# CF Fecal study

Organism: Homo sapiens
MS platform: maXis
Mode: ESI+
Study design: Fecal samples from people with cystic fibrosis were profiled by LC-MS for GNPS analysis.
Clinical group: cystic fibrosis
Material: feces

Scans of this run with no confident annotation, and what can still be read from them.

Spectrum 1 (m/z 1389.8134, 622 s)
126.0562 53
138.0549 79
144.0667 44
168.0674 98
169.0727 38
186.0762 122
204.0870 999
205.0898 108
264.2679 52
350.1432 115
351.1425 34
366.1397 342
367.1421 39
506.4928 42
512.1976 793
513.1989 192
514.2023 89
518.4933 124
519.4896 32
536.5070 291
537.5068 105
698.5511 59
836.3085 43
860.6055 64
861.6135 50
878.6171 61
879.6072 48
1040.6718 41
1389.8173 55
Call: Tentatively Fuc-GA1 t18:0/16:1, CCCCCCC=CCCCCCCCC(=O)NC(COC1OC(CO)C(OC2OC(CO)C(OC3OC(CO)C(O)C(OC4OC(CO)C(O)C(O)C4OC4OC(C)C(O)C(O)C4O)C3NC(C)=O)C(O)C2O)C(O)C1O)C(O)C(O)CCCCCCCCCCCCCC or a related isomer (C66H120N2O28, [M+H]+). Likely class: Sphingolipids.
Peak assignments: 138.0549: C7H8NO2+; 186.0762: C8H12NO4+; 204.0870: C8H14NO5+; 264.2679: C18H34N+; 350.1432: C14H24NO9+; 366.1397: C14H24NO10+; 506.4928: C33H64NO2+; 512.1976: C20H34NO14+; 518.4933: C34H64NO2+; 878.6171: C46H88NO14+; 1040.6718: C52H98NO19+; 1389.8173: precursor
Candidates for C66H120N2O28 [M+H]+, with the chance of each: 15% Fuc-GA1 t18:0/16:1, CCCCCCC=CCCCCCCCC(=O)NC(COC1OC(CO)C(OC2OC(CO)C(OC3OC(CO)C(O)C(OC4OC(CO)C(O)C(O)C4OC4OC(C)C(O)C(O)C4O)C3NC(C)=O)C(O)C2O)C(O)C1O)C(O)C(O)CCCCCCCCCCCCCC; 85% other

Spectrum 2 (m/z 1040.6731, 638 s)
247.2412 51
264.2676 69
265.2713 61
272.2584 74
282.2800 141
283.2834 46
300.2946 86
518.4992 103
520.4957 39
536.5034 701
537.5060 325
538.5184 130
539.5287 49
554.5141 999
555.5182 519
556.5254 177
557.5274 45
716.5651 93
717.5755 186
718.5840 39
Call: Tentative composition C52H98NO19+. Much of the strong signal is not assigned to this ion.

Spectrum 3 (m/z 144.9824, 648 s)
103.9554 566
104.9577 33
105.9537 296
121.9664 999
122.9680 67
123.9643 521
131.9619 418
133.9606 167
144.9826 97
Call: Likely inorganic or metal-containing ion.

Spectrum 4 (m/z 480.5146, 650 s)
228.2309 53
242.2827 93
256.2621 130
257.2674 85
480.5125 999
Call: Tentatively N-hexadecylhexadecanamide, CCCCCCCCCCCCCCCCNC(=O)CCCCCCCCCCCCCCC or a related isomer (C32H65NO, [M+H]+). Likely class: Fatty Acyls.
Peak assignments: 228.2309: C14H30NO+; 256.2621: C16H34NO+; 480.5125: precursor
Candidates for C32H65NO [M+H]+, with the chance of each: 59% N-hexadecylhexadecanamide, CCCCCCCCCCCCCCCCNC(=O)CCCCCCCCCCCCCCC; 11% N-octadecyltetradecanamide, CCCCCCCCCCCCCCCCCCNC(=O)CCCCCCCCCCCCC; 4% 2-ethyl-N-hexadecyltetradecanamide, CCCCCCCCCCCCCCCCNC(=O)C(CC)CCCCCCCCCCCC; 26% other

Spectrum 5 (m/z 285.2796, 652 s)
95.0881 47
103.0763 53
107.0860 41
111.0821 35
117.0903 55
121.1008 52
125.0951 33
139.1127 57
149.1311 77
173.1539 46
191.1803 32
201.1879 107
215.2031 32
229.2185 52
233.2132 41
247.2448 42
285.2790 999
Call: Likely formula C18H36O2 ([M+H]+, ion C18H37O2+).

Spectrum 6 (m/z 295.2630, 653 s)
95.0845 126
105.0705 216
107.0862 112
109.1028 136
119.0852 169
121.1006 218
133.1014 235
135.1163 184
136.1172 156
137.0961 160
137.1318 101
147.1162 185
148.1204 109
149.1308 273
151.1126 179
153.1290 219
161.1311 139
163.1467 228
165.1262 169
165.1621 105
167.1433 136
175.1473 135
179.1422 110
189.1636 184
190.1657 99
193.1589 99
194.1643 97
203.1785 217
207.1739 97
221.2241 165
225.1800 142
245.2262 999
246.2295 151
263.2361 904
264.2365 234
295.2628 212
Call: Likely formula C19H34O2 ([M+H]+, ion C19H35O2+). Likely class: Fatty Acyls.
Peak assignments: 105.0705: C8H9+; 107.0862: C8H11+; 119.0852: C9H11+; 121.1006: C9H13+; 133.1014: C10H13+; 135.1163: C10H15+; 137.0961: C9H13O+; 137.1318: C10H17+; 147.1162: C11H15+; 151.1126: C10H15O+; 167.1433: C11H19O+; 179.1422: C12H19O+; 193.1589: C13H21O+; 207.1739: C14H23O+ (loss of C5H12O); 245.2262: C18H29+ (loss of CH6O2); 263.2361: C18H31O+ (loss of CH4O); 295.2628: precursor

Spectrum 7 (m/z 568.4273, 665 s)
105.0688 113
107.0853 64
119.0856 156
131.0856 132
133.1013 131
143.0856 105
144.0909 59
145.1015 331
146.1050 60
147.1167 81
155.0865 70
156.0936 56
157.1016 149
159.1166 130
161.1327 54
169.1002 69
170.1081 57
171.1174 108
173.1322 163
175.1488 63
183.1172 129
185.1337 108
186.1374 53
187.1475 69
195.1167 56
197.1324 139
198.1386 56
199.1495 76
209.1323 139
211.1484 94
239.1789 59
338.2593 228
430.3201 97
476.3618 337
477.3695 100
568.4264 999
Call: Small ions: 173.1322 C13H17+, 171.1174 C13H15+, 161.1327 C12H17+, 159.1166 C12H15+, 157.1016 C12H13+, 147.1167 C11H15+, 145.1015 C11H13+, 143.0856 C11H11+, 133.1013 C10H13+, 131.0856 C10H11+, 119.0856 C9H11+, 107.0853 C8H11+.

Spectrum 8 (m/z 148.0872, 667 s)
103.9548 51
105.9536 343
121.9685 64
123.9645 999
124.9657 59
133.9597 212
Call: Likely inorganic or metal-containing ion.
